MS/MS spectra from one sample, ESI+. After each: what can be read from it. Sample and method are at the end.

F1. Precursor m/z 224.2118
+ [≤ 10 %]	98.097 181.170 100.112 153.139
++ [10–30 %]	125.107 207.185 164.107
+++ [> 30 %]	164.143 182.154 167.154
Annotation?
Ion C13H26N3+, likely [M+H]+ of C13H25N3; structure open. (p = 0.87). RT = 76.4 min.
Peak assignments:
  98.097 C6H12N+
  100.112 C6H14N+
  125.107 C7H13N2+ (C6H13N lost)
  153.139 C9H17N2+ (C4H9N lost)
  164.143 C11H18N+ (C2H8N2 lost)
  167.154 C10H19N2+ (C3H7N lost)
  181.170 C11H21N2+ (C2H5N lost)
  207.185 C13H23N2+ (NH3 lost)
Candidates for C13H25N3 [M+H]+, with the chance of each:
  CC(C)C1N2CC3(C)CN1CC(C)(C2)C3N: 11%
  something else: 89%

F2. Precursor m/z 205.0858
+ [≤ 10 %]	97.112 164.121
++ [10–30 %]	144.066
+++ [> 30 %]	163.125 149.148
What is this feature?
Ion formula probably C12H13O3+. This scan alone may not settle the call. Much of the strong signal is not assigned to this ion. RT = 78.9 min

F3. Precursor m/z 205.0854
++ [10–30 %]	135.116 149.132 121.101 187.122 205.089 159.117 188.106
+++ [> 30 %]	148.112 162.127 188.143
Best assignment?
Ion formula probably C12H13O3+. This scan alone may not settle the call. RT = 74.6 min

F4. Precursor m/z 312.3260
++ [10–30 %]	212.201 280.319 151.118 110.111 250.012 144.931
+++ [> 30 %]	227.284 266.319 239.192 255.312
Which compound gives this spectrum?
Ion formula probably C20H42NO+. This scan alone may not settle the call. RT = 85.2 min

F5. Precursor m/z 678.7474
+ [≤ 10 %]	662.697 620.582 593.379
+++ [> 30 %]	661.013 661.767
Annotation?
Reads as inorganic or metal-containing ion. This scan alone may not settle the call. (p = 0.74). RT = 81.1 min

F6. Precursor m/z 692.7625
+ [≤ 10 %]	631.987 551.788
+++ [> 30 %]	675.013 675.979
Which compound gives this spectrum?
Reads as inorganic or metal-containing ion. This scan alone may not settle the call. (p = 0.76). RT = 78.7 min

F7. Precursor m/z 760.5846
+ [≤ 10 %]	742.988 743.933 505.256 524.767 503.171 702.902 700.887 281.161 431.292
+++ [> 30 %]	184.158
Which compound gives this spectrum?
The ion is C42H83NO8P+. This scan alone may not settle the call. Much of the strong signal is not assigned to this ion. RT = 84.3 min

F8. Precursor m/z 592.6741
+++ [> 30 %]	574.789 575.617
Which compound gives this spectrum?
Ion formula probably C41H86N+. RT = 78.5 min

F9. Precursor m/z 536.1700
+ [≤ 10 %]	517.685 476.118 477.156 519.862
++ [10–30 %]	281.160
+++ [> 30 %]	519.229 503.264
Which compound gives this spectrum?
Reads as siloxane background ion. This scan alone may not settle the call. (p = 0.93). RT = 81.3 min

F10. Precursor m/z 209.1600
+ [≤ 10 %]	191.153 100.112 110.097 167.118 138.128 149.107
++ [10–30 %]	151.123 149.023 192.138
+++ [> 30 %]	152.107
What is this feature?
No confident match or formula. RT = 82.9 min

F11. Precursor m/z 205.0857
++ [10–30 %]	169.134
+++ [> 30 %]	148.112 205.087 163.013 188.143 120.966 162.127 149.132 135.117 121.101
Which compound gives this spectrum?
Ion formula probably C12H13O3+. This spectrum alone may not be enough to confirm it. RT = 81.0 min

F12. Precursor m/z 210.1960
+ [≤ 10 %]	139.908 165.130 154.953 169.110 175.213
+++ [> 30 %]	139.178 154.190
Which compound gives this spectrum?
The ion is C12H24N3+. This scan alone may not settle the call. Much of the strong signal is not assigned to this ion. RT = 83.8 min

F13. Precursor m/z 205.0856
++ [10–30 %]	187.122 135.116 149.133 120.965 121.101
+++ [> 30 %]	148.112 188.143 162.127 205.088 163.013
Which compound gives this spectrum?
Ion formula probably C12H13O3+. This spectrum alone may not be enough to confirm it. RT = 80.0 min

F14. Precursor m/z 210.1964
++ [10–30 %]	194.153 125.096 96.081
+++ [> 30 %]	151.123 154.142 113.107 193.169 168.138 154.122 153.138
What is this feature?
Ion C12H24N3+, likely [M+H]+ of C12H23N3; structure open. This scan alone may not settle the call. (p = 0.79). RT = 81.5 min.
Peak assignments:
  96.081 C6H10N+
  113.107 C6H13N2+ (C6H11N lost)
  151.123 C9H15N2+ (C3H9N lost)
  153.138 C9H17N2+ (C3H7N lost)
  193.169 C12H21N2+ (NH3 lost)

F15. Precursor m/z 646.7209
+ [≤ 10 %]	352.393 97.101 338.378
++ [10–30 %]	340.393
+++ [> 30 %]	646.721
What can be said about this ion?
Ion formula probably C45H92N+. (p = 0.58). RT = 78.2 min.
Peak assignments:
  97.101 C7H13+
  338.378 C23H48N+
  340.393 C23H50N+
  352.393 C24H50N+
  646.721 C45H92N+ (precursor)
Candidates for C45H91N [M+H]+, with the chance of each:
  CCCCCCCCC=CCCCCCCCCCCCCN(C)CCCCCCCCCCCCCCCCCCCCCC (in silico): 11%
  something else: 89%

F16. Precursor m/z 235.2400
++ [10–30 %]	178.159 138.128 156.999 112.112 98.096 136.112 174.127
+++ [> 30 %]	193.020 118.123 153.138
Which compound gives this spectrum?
Possibly a dimer of the ion at 118.123. RT = 84.0 min

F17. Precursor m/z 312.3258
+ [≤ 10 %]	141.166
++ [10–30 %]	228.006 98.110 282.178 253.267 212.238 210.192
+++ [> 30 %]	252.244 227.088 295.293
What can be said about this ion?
Ion formula probably C20H42NO+. Much of the strong signal is not assigned to this ion. RT = 82.0 min

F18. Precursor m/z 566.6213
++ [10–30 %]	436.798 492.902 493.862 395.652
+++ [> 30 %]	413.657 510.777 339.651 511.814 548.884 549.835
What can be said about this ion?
Ion formula probably C38H80NO+. This scan alone may not settle the call. RT = 73.3 min

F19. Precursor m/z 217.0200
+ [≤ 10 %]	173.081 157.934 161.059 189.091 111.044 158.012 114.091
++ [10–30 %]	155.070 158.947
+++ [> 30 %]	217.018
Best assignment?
Unknown. RT = 84.4 min

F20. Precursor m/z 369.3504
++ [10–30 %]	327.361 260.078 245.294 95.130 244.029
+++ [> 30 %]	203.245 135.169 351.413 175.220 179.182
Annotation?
The ion is C27H45+. This scan alone may not settle the call. Much of the strong signal is not assigned to this ion. RT = 75.2 min

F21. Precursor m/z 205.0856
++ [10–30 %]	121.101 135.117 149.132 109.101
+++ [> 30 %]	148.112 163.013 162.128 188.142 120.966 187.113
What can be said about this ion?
By mass alone: 109.101 C8H13+. RT = 86.3 min

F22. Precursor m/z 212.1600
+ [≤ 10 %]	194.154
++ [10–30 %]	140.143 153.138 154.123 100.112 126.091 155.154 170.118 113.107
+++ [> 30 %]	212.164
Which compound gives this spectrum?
Not annotated. RT = 82.8 min

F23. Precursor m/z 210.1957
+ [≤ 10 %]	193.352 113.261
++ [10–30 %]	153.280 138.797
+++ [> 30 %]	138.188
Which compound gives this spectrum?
The ion is C12H24N3+. This scan alone may not settle the call. Much of the strong signal is not assigned to this ion. RT = 73.3 min

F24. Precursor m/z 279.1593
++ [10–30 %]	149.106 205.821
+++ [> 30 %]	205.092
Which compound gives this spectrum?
Ion formula probably C16H23O4+. This scan alone may not settle the call. Much of the strong signal is not assigned to this ion. RT = 84.3 min

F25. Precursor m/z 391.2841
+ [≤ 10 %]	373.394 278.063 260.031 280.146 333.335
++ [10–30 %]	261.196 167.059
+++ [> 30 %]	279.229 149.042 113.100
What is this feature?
Ion formula probably C24H39O4+. Much of the strong signal is not assigned to this ion. RT = 83.2 min

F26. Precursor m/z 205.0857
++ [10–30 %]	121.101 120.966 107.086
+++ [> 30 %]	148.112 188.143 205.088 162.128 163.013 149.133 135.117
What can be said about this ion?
By mass alone: 107.086 C8H11+. RT = 76.7 min

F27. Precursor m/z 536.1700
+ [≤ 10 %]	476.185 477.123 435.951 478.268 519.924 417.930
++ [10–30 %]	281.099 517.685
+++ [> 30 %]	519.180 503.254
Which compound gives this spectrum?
Reads as siloxane background ion. This scan alone may not settle the call. (p = 0.93). RT = 82.3 min

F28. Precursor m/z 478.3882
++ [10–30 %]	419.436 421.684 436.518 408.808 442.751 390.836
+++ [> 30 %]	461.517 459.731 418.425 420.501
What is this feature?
Ion formula probably C29H52NO4+. RT = 75.9 min

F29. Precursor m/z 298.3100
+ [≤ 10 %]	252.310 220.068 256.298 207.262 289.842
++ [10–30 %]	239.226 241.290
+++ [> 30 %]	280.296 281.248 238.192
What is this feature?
Ion formula probably C19H40NO+. RT = 83.8 min

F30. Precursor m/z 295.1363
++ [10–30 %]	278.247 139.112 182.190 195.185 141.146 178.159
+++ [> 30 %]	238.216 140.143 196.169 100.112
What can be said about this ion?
By mass alone: 100.112 C6H14N+. RT = 79.9 min

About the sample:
Species: Homo sapiens
Acquired on: LTQ Orbitrap Velos
Treatment: mock infection
Time: 12 h
Method: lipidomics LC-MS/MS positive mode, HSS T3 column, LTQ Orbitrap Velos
Material: primary human airway epithelial cells
Study: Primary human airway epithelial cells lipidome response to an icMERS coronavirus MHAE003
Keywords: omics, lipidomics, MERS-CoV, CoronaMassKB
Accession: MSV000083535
